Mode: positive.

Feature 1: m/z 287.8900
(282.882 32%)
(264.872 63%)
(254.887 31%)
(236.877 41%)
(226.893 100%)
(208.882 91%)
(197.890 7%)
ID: Likely inorganic or metal-containing ion. Confidence 0.80. Retention time: 13.1 min.

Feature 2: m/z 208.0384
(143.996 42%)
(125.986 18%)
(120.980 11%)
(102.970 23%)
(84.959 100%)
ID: Likely calcium adduct ion: CaC7H10N3O2+. Confidence 0.80. Retention time: 13.2 min.

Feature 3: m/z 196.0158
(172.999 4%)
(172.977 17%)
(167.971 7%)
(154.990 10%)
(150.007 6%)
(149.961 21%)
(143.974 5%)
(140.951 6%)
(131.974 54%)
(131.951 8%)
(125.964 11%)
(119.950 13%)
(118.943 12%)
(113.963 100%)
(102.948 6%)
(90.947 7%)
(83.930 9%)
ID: Likely inorganic or metal-containing ion. Confidence 0.80. Retention time: 13.2 min.

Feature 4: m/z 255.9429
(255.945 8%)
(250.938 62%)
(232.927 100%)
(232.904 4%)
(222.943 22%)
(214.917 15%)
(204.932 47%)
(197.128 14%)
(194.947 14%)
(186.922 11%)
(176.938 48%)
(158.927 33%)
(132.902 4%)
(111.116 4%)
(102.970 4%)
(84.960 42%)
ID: Likely inorganic or metal-containing ion. Confidence 0.80. Retention time: 13.2 min.

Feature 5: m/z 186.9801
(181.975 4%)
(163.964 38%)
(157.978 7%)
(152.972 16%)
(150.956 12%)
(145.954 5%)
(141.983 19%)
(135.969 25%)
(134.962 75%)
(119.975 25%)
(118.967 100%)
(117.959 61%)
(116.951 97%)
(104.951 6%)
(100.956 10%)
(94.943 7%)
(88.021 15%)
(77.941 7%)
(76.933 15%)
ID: Likely inorganic or metal-containing ion. Confidence 0.80. Retention time: 13.2 min.

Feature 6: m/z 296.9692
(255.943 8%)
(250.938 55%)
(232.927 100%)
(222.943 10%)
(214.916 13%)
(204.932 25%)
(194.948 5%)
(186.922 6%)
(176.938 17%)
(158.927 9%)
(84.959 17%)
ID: Likely inorganic or metal-containing ion. Confidence 0.80. Retention time: 13.2 min.

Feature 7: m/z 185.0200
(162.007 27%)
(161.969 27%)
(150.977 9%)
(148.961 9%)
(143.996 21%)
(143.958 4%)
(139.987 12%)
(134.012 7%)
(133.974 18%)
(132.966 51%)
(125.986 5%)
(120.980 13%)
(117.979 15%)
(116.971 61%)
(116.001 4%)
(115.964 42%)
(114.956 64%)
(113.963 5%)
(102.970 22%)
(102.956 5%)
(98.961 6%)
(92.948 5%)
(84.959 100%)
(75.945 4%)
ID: Likely inorganic or metal-containing ion. Confidence 0.80. Retention time: 13.2 min.

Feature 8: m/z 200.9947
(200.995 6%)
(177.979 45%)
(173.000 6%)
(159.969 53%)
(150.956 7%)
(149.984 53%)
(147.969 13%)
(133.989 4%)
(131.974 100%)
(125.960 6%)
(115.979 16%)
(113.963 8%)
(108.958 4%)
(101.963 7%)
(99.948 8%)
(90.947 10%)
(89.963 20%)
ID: Likely inorganic or metal-containing ion. Confidence 0.80. Retention time: 13.2 min.

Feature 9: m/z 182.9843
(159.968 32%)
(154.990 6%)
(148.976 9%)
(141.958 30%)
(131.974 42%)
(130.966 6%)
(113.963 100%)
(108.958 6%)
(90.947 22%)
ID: Likely iron adduct ion: FeC5H7N2O2+. Confidence 0.91. Retention time: 13.2 min.

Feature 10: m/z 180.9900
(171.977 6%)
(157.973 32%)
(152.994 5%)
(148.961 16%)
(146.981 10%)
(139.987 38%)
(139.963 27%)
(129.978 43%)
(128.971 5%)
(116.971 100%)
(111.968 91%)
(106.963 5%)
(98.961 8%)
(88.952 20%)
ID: Likely inorganic or metal-containing ion. Confidence 0.80. Retention time: 13.2 min.

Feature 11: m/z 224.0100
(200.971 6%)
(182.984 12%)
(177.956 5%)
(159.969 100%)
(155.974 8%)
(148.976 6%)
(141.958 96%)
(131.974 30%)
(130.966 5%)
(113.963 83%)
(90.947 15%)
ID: Likely inorganic or metal-containing ion. Confidence 0.80. Retention time: 13.2 min.

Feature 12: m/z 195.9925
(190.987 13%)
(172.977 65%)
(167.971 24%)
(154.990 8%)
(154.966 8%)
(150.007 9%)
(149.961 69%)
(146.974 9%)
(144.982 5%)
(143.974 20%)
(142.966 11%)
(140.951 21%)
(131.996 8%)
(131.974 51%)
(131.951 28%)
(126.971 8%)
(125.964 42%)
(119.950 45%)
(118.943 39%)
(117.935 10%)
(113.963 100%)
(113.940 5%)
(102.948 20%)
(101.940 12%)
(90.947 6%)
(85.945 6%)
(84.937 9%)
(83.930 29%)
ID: Likely inorganic or metal-containing ion. Confidence 0.80. Retention time: 13.2 min.

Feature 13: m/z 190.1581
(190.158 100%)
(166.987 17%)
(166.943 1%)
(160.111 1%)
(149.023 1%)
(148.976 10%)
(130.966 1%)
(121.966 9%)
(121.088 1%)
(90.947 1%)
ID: Best ion formula, uncertain: C13H20N+. Retention time: 13.3 min.

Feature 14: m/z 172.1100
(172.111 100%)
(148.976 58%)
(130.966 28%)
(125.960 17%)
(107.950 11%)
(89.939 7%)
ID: Likely inorganic or metal-containing ion. Confidence 0.80. Retention time: 13.3 min.

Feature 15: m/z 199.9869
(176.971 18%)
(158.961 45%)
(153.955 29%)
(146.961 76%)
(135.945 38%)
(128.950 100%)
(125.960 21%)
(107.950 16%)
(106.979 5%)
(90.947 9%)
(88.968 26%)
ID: Likely inorganic or metal-containing ion. Confidence 0.80. Retention time: 13.5 min.

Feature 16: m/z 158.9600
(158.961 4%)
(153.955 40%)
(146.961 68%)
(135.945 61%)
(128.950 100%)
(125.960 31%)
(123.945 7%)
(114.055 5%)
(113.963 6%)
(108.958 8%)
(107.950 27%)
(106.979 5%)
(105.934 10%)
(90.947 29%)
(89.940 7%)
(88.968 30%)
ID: Likely inorganic or metal-containing ion. Confidence 0.80. Retention time: 13.5 min.

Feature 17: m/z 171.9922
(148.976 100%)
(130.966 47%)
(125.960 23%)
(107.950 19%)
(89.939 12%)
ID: Likely inorganic or metal-containing ion. Confidence 0.80. Retention time: 13.6 min.

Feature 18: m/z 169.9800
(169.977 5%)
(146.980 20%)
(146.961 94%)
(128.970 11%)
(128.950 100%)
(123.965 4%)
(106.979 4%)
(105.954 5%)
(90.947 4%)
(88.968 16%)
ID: Likely inorganic or metal-containing ion. Confidence 0.80. Retention time: 13.6 min.

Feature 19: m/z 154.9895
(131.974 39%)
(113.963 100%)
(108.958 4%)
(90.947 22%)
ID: Likely inorganic or metal-containing ion. Confidence 0.80. Retention time: 13.6 min.

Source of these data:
Source given for the study: environmental samples
Mass spectrometer: Q Exactive
Preparation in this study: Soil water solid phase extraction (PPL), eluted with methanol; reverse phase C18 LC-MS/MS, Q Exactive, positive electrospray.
Study design: Non-targeted LC-MS/MS of dissolved organic matter extracted from Amazon rain-forest soil water. Samples appear to be taken at several sites, replicate plots and depths or times, alongside blanks and QC runs.
Material: soil dissolved organic matter
Method: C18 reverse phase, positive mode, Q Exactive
Setting: Amazon rain-forest soil
Extract: solid phase extraction (PPL), methanol
Data set: Soil DOM
Tags: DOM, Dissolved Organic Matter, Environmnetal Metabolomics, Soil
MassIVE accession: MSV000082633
